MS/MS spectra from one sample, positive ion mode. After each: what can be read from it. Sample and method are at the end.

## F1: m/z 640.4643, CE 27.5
{[83.0862,184][C6H11+] [89.0604,583][C4H9O2+] [95.0861,113][C7H11+] [107.0861,181][C8H11+] [121.1016,241] [133.0863,643][C6H13O3+] [135.1171,1000] [149.1327,122] [177.1125,177][C8H17O4+] [191.1798,235][C14H23+]}
What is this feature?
Best ion formula, uncertain: C32H66NO11+. This spectrum alone may not be enough to confirm it. tR 34.4 min.

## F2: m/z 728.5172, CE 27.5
{[83.0862,155][C6H11+] [89.0604,571][C4H9O2+] [95.0862,88][C7H11+] [107.0860,196][C8H11+] [121.1017,206] [133.0863,629][C6H13O3+] [135.1171,1000] [149.1328,107] [177.1125,187][C8H17O4+] [191.1799,232][C14H23+]}
Identity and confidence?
Best ion formula, uncertain: C36H74NO13+. This spectrum alone may not be enough to confirm it. tR 34.4 min.
Chance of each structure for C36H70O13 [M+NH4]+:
- CCCCCCCCCC(=O)OCCOCCOCCOCCOCCOCCOCCOCCOCCOCCOC(=O)CCCCC (12%)
- CCCCC(CC)C(=O)OCCOCCOCCOCCOCCOCCOCCOCCOCCOCCOC(=O)C(CC)CCCC (8%)
- CCCCCCCC(=O)OCCOCCOCCOCCOCCOCCOCCOCCOCCOCCOC(=O)C(CC)CCCC (4%)
- none of these (76%)

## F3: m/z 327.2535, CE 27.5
{[57.0708,556][C4H9+] [69.0708,197][C5H9+] [81.0707,318][C6H9+] [89.0604,436] [95.0862,361][C7H11+] [98.9848,1000] [109.1016,274][C8H13+] [127.1122,240][C8H15O+] [133.0862,236] [159.0421,197]}
Identity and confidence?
Best ion formula, uncertain: C19H35O4+. May be an in-source fragment. The spectrum may be mixed. tR 34.5 min.

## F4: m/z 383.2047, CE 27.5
{[96.9636,9] [164.9208,17] [207.0634,10][C9H12NaO4+] [225.0738,10][C9H14NaO5+] [253.0687,6][C10H14NaO6+] [267.1208,67][C12H20NaO5+] [271.0791,8] [281.1365,43][C13H22NaO5+] [327.1419,155][C14H24NaO7+ (loss of C4H8)] [383.2048,1000][C18H32NaO7+ (precursor)]}
Annotation?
Likely Tributyl citrate, CCCCOC(=O)CC(O)(CC(=O)OCCCC)C(=O)OCCCC (C18H32O7, [M+Na]+). tR 34.5 min.
Chance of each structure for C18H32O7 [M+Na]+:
- Tributyl citrate, CCCCOC(=O)CC(O)(CC(=O)OCCCC)C(=O)OCCCC (89%)
- tris(2-methylpropyl) 2-hydroxypropane-1,2,3-tricarboxylate, CC(C)COC(=O)CC(O)(CC(=O)OCC(C)C)C(=O)OCC(C)C (6%)
- none of these (5%)

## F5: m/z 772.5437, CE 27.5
{[83.0863,116][C6H11+] [89.0604,676][C4H9O2+] [93.0706,117][C7H9+] [107.0859,206][C8H11+] [121.1016,254] [133.0862,655][C6H13O3+] [135.1171,1000] [149.1328,148] [177.1125,126][C8H17O4+] [191.1797,164][C14H23+]}
What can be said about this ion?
Best ion formula, uncertain: C38H78NO14+. This spectrum alone may not be enough to confirm it. tR 34.5 min.

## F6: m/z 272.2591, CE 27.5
{[57.0708,33][C4H9+] [58.0660,63][C3H8N+] [65.9091,16] [65.9110,29] [71.0863,26][C5H11+] [85.1019,12][C6H13+] [95.0860,17][C7H11+] [96.9630,15] [104.0711,165][C4H10NO2+] [272.2589,1000][C16H34NO2+ (precursor)]}
What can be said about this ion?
Tentatively 2-(Dodecyldimethylammonio)acetate, CCCCCCCCCCCC[N+](C)(C)CC(=O)[O-] or a related isomer (C16H33NO2, [M+H]+). Class: Carboxylic acids and derivatives. tR 34.5 min.
Chance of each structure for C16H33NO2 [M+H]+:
- 2-(Dodecyldimethylammonio)acetate, CCCCCCCCCCCC[N+](C)(C)CC(=O)[O-] (67%)
- none of these (33%)

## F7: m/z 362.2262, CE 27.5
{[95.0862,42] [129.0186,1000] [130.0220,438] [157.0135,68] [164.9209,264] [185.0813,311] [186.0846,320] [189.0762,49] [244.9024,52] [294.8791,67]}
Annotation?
Likely Tributyl citrate, CCCCOC(=O)CC(O)(CC(=O)OCCCC)C(=O)OCCCC (C18H32O7, [M+H]+). The selected precursor is its M+1 isotope peak. tR 34.5 min.

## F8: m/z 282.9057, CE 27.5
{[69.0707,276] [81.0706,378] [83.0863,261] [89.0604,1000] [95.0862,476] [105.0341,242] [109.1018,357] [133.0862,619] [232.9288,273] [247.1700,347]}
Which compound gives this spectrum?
Small ions: 81.0706 C6H9+, 69.0707 C5H9+. Formula: undetermined. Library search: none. The spectrum may be mixed. tR 34.5 min.

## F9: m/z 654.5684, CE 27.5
{[69.0707,260][C5H9+] [81.0706,325][C6H9+] [83.0863,215][C6H11+] [95.0862,473][C7H11+] [96.9645,250] [97.1018,287][C7H13+] [109.1017,414][C8H13+] [121.1017,238] [135.1173,287] [339.2905,1000][C21H39O3+]}
What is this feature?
Best ion formula, uncertain: C39H76NO6+. tR 34.5 min.

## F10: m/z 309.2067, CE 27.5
{[59.0500,1000][C3H7O+] [69.0707,159][C5H9+] [81.0706,196][C6H9+] [96.9630,405] [99.0811,168][C6H11O+] [101.0965,254][C6H13O+] [117.0914,224][C6H13O2+] [273.1854,300][C18H25O2+ (loss of 2 H2O)] [291.1964,344][C18H27O3+ (loss of H2O)] [309.2054,167][C18H29O4+ (precursor)]}
Best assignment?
Best ion formula, uncertain: C18H29O4+. tR 34.5 min.

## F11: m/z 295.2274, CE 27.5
{[57.0708,180][C4H9+] [69.0707,151][C5H9+] [71.0864,141][C5H11+] [83.0862,225][C6H11+] [95.0862,148][C7H11+] [109.0653,269][C7H9O+] [137.0600,398][C8H9O2+] [164.9209,1000] [167.1433,295][C11H19O+] [277.2166,259][C18H29O2+ (loss of H2O)]}
Which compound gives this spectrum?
Ion C18H31O3+, likely [M+H]+ of C18H30O3; structure open. tR 34.5 min.

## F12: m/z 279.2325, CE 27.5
{[57.0708,270][C4H9+] [67.0550,239][C5H7+] [80.9486,1000] [81.0706,495][C6H9+] [93.0705,341][C7H9+] [95.0861,491][C7H11+] [107.0860,308][C8H11+] [109.1016,287][C8H13+] [121.1016,361] [149.0237,818]}
Best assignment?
Composition C18H31O2+; not identified further. Class: Fatty Acyls. tR 34.5 min.

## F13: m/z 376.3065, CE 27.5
{[83.0863,214][C6H11+] [89.0603,193] [95.0862,338][C7H11+] [96.9635,175] [107.0861,198][C8H11+] [121.1016,242] [135.1172,1000] [151.0966,396][C6H15O4+] [153.1278,246][C10H17O+] [191.1799,295][C14H23+]}
Which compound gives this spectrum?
Ion C20H42NO5+, likely [M+NH4]+ of C20H38O5; structure open. tR 34.5 min.

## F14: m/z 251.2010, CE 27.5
{[57.0708,99][C4H9+] [59.0500,1000][C3H7O+] [81.0706,133][C6H9+] [89.0604,296] [95.0861,107][C7H11+] [98.9848,177] [101.0967,355][C6H13O+] [117.0914,165][C6H13O2+] [121.1017,88] [251.2008,160][C16H27O2+ (precursor)]}
What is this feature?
Ion C16H27O2+, likely [M+H]+ of C16H26O2; structure open. The spectrum may be mixed. tR 34.5 min.

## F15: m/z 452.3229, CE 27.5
{[89.0603,648][C4H9O2+] [96.9643,561] [107.9674,351] [145.1227,655][C8H17O2+ from *CCOCCOCCCC] [155.0704,697][C8H11O3+] [157.0863,256][C8H13O3+] [163.1331,1000][C8H19O3+ from *OCCOCCOCCCC] [217.1076,249][C10H17O5+] [255.1596,181] [317.1968,279]}
What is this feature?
Likely Bis[2-(2-butoxyethoxy)ethyl] hexandioate, CCCCOCCOCCOC(=O)CCCCC(=O)OCCOCCOCCCC (C22H42O8, [M+NH4]+). tR 34.5 min.
Chance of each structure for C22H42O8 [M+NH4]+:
- Bis[2-(2-butoxyethoxy)ethyl] hexandioate, CCCCOCCOCCOC(=O)CCCCC(=O)OCCOCCOCCCC (76%)
- none of these (24%)

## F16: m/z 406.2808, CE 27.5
{[96.9624,96] [96.9653,107] [129.0186,438][C5H5O4+] [164.9206,78] [185.0812,1000][C9H13O4+] [212.1186,187] [245.1390,156][C12H21O5+] [259.1548,116][C13H23O5+] [299.3281,50] [371.2072,70]}
Which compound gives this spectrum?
Tentatively CCCCCCOC(=O)C(O)(CC(=O)OCCCC)CC(=O)OCCCC or a related isomer (C20H36O7, [M+NH4]+). tR 34.6 min.
Chance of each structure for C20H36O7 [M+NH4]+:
- CCCCCCOC(=O)C(O)(CC(=O)OCCCC)CC(=O)OCCCC (23%)
- CCCCCCOC(=O)CC(O)(CC(=O)OCCCC)C(=O)OCCCC (in silico) (7%)
- none of these (70%)

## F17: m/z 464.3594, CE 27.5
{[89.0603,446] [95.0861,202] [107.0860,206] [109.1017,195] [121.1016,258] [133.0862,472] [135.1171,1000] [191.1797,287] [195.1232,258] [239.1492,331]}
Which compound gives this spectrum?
Ranked ion formulas (unconfirmed): C24H50NO7+ (score 0.84, explains 94%). If right, neutral C24H46O7, [M+NH4]+. Under C24H50NO7+: main product ions: 239.1492 C10H23O6+, 195.1232 C8H19O5+, 191.1797 C14H23+, 109.1017 C8H13+, 107.0860 C8H11+, 95.0861 C7H11+. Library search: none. tR 34.6 min.

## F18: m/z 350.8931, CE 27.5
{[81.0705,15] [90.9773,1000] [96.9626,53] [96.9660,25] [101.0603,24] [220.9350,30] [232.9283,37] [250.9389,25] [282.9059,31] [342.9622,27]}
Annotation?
Likely inorganic or metal-containing ion. tR 34.6 min.

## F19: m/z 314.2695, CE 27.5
{[57.0707,386][C4H9+] [67.0550,385][C5H7+] [81.0706,574][C6H9+] [91.0548,605][C7H7+] [95.0861,883][C7H11+] [96.9642,391] [107.0860,398][C8H11+] [109.1017,397][C8H13+] [243.2106,360] [279.2321,1000]}
Which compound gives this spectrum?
Composition C18H36NO3+; not identified further. tR 34.6 min.

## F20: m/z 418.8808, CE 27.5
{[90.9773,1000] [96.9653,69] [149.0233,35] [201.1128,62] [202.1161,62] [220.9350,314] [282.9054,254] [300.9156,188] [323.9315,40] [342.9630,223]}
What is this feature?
Likely inorganic or metal-containing ion. tR 34.6 min.

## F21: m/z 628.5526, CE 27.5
{[57.0708,221][C4H9+] [69.0706,207][C5H9+] [81.0705,339][C6H9+] [83.0861,225][C6H11+] [95.0861,326][C7H11+] [96.9631,208] [109.1016,214][C8H13+] [313.2741,1000] [337.2735,270] [424.8366,216]}
Identity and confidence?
Composition C37H74NO6+; not identified further. tR 34.6 min.

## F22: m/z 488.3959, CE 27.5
{[57.0707,516][C4H9+] [81.0705,158][C6H9+] [95.0861,402][C7H11+] [96.9649,486] [109.1016,200][C8H13+] [127.1120,616][C8H15O+] [215.1282,248][C11H19O4+] [313.2740,462] [327.2535,1000][C19H35O4+] [453.3572,363]}
Identity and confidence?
Best ion formula, uncertain: C27H54NO6+. tR 34.6 min.

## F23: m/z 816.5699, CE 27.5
{[83.0863,118][C6H11+] [89.0604,614][C4H9O2+] [107.0859,182][C8H11+] [121.1016,220] [133.0862,497][C6H13O3+] [135.1171,1000] [149.1175,80] [149.1328,101] [177.1125,144][C8H17O4+] [191.1798,95][C14H23+]}
Which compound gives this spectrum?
Best ion formula, uncertain: C40H82NO15+. This spectrum alone may not be enough to confirm it. tR 34.6 min.
Chance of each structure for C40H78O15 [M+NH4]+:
- CCCCCCCC(=O)OCCOCCOCCOCCOCCOCCOCCOCCOCCOCCOCCOCCOC(=O)CCCCCCC (31%)
- CCCCCCCCCC(=O)OCCOCCOCCOCCOCCOCCOCCOCCOCCOCCOCCOCCOC(=O)CCCCC (8%)
- CCCCC(CC)C(=O)OCCOCCOCCOCCOCCOCCOCCOCCOCCOCCOCCOCCOC(=O)C(CC)CCCC (8%)
- CCCCCCCC(=O)OCCOCCOCCOCCOCCOCCOCCOCCOCCOCCOCCOCCOC(=O)C(CC)CCCC (6%)
- none of these (47%)

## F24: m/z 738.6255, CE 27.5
{[67.0550,289][C5H7+] [69.0706,284][C5H9+] [81.0706,1000][C6H9+] [83.0861,372][C6H11+] [95.0862,687][C7H11+] [97.1018,263][C7H13+] [109.1016,382][C8H13+] [439.3423,621] [465.3585,723][C28H49O5+] [577.5192,591]}
What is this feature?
Best ion formula, uncertain: C44H84NO7+. tR 34.6 min.

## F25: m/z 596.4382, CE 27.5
{[89.0603,549][C4H9O2+] [107.0861,153][C8H11+] [121.1016,245] [133.0862,573][C6H13O3+] [135.1171,1000] [149.1327,131] [177.1125,150][C8H17O4+] [191.1796,233][C14H23+] [195.1230,150][C8H19O5+] [239.1494,154][C10H23O6+]}
What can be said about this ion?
Best ion formula, uncertain: C30H62NO10+. tR 34.6 min.

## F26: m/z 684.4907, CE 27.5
{[83.0862,136][C6H11+] [89.0603,633][C4H9O2+] [96.9634,116] [107.0860,210][C8H11+] [121.1016,206] [133.0862,634][C6H13O3+] [135.1171,1000] [149.1327,138] [177.1124,173][C8H17O4+] [191.1797,249][C14H23+]}
What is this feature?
Ion C34H70NO12+, likely [M+NH4]+ of C34H66O12; structure open. tR 34.6 min.
Chance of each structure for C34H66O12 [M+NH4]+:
- CC(C)CC(C)(C#CC(C)(CC(C)C)OCCOCCOCCOCCOCCO)OCCOCCOCCOCCOCCO (21%)
- none of these (79%)

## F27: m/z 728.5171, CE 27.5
{[83.0863,114][C6H11+] [89.0604,665][C4H9O2+] [96.9646,138] [107.0861,236][C8H11+] [121.1016,217] [133.0862,615][C6H13O3+] [135.1171,1000] [149.1327,117] [177.1124,166][C8H17O4+] [191.1798,208][C14H23+]}
What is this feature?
Best ion formula, uncertain: C36H74NO13+. This spectrum alone may not be enough to confirm it. tR 34.6 min.
Chance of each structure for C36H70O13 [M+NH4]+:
- CCCCCCCCCC(=O)OCCOCCOCCOCCOCCOCCOCCOCCOCCOCCOC(=O)CCCCC (12%)
- CCCCC(CC)C(=O)OCCOCCOCCOCCOCCOCCOCCOCCOCCOCCOC(=O)C(CC)CCCC (8%)
- CCCCCCCC(=O)OCCOCCOCCOCCOCCOCCOCCOCCOCCOCCOC(=O)C(CC)CCCC (4%)
- none of these (76%)

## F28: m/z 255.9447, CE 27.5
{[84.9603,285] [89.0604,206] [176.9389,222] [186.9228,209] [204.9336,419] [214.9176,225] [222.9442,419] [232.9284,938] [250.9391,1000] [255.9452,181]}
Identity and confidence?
Likely inorganic or metal-containing ion. tR 34.6 min.

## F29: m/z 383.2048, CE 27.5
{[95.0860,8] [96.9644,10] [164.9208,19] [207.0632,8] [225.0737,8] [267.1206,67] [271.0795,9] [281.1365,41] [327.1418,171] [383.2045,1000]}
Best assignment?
Composition C18H32NaO7+; not identified further. tR 34.6 min.

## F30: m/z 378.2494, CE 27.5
{[57.0708,59][C4H9+ from *CCCC] [96.9636,66] [129.0186,706][C5H5O4+] [147.0285,31] [157.0135,52][C6H5O5+] [164.9211,40] [185.0812,1000][C9H13O4+] [203.0920,32] [245.1391,125][C12H21O5+ from *C(O)(CC(=O)OCCCC)C(=O)OCCCC] [259.1550,57][C13H23O5+]}
What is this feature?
Likely Tributyl citrate, CCCCOC(=O)CC(O)(CC(=O)OCCCC)C(=O)OCCCC (C18H32O7, [M+NH4]+). tR 34.7 min.
Chance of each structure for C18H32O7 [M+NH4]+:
- Tributyl citrate, CCCCOC(=O)CC(O)(CC(=O)OCCCC)C(=O)OCCCC (72%)
- tris(2-methylpropyl) 2-hydroxypropane-1,2,3-tricarboxylate, CC(C)COC(=O)CC(O)(CC(=O)OCC(C)C)C(=O)OCC(C)C (5%)
- dibutyl 2-(1-butylperoxyethenyl)-2-hydroxybutanedioate, C=C(OOCCCC)C(O)(CC(=O)OCCCC)C(=O)OCCCC (3%)
- none of these (20%)

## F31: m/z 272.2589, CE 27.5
{[57.0707,40][C4H9+] [58.0660,72][C3H8N+] [71.0862,24][C5H11+] [81.0706,13][C6H9+] [85.1017,9][C6H13+] [95.0860,11][C7H11+] [96.9643,47] [104.0711,187][C4H10NO2+] [195.1379,9] [272.2588,1000][C16H34NO2+ (precursor)]}
Which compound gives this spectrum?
Tentatively 2-(Dodecyldimethylammonio)acetate, CCCCCCCCCCCC[N+](C)(C)CC(=O)[O-] or a related isomer (C16H33NO2, [M+H]+). Class: Carboxylic acids and derivatives. tR 34.7 min.
Chance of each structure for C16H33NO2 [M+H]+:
- 2-(Dodecyldimethylammonio)acetate, CCCCCCCCCCCC[N+](C)(C)CC(=O)[O-] (68%)
- none of these (32%)

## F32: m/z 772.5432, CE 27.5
{[65.9095,158] [83.0862,110][C6H11+] [89.0604,702][C4H9O2+] [107.0860,213][C8H11+] [121.1016,217] [133.0862,684][C6H13O3+] [135.1171,1000] [149.1328,100] [177.1125,165][C8H17O4+] [191.1797,207][C14H23+]}
Annotation?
Best ion formula, uncertain: C38H78NO14+. This spectrum alone may not be enough to confirm it. tR 34.7 min.

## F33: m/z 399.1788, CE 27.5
{[57.0708,755][C4H9+] [69.0706,300][C5H9+] [80.9486,1000] [83.0862,578][C6H11+] [95.0861,250][C7H11+] [96.9639,462] [101.0965,708][C6H13O+] [199.0732,495][C8H16KO3+] [318.8458,325] [360.8929,293]}
Best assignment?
Composition C18H32KO7+; not identified further. Class: Carboxylic acids and derivatives. Another ion of the same compound would help confirm this. tR 34.7 min.

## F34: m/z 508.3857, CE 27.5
{[89.0603,506][C4H9O2+] [95.0861,181][C7H11+] [107.0860,174][C8H11+] [121.1016,199] [133.0862,521][C6H13O3+] [135.1171,1000] [191.1797,284][C14H23+] [195.1230,234][C8H19O5+] [239.1492,170][C10H23O6+] [283.1754,166]}
Annotation?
Ion C26H54NO8+, likely [M+NH4]+ of C26H50O8; structure open. tR 34.7 min.

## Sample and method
Organism or sample type: Homo sapiens
Acquired on: Thermo Q Exactive Orbitrap
Study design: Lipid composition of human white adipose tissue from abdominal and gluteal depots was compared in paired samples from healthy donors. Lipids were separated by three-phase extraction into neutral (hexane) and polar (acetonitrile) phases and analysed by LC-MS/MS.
Extract: hexane phase (neutral lipids)
Clinical group: healthy
Material: adipose tissue
Run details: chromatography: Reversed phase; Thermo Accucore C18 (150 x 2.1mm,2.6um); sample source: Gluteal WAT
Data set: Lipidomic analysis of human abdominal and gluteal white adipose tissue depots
